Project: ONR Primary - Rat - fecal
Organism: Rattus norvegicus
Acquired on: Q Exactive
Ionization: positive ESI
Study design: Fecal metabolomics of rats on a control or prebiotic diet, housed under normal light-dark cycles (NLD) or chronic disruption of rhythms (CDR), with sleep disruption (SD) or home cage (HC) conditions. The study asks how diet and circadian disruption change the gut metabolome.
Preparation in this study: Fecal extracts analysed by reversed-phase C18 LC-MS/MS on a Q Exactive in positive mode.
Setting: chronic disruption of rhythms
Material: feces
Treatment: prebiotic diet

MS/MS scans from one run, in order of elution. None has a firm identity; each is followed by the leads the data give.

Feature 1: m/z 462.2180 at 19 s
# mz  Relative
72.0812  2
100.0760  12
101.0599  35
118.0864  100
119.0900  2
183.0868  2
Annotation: Fragments with one fitting formula: 118.0864 C5H12NO2+, 101.0599 C5H9O2+, 100.0760 C5H10NO+. Formula candidates: C17H36NO13+ (score 0.76, explains 88%); C30H28N3O2+ (score 0.24, explains 83%). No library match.

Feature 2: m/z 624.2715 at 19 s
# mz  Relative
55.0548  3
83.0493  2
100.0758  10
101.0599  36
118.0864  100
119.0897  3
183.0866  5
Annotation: Formula candidates: C23H46NO18+ (score 0.66, explains 94%). If C23H46NO18+: assigned ions: 183.0866 C6H15O6+, 101.0599 C5H9O2+. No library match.

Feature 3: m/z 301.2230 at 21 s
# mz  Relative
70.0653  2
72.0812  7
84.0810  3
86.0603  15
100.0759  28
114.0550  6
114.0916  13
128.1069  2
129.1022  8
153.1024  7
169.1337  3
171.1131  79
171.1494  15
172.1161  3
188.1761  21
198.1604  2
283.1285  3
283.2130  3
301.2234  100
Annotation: Formula candidates: C14H29N4O3+ (score 0.63, explains 94%). Top candidate: [M+H]+ of C14H28N4O3. If C14H29N4O3+: fragments: 283.2130 C14H27N4O2+, 188.1761 C9H22N3O+, 171.1494 C9H19N2O+, 171.1131 C8H15N2O2+, 153.1024 C8H13N2O+, 129.1022 C6H13N2O+, 114.0916 C6H12NO+, 114.0550 C5H8NO2+, 100.0759 C5H10NO+, 86.0603 C4H8NO+, 72.0812 C4H10N+. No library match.
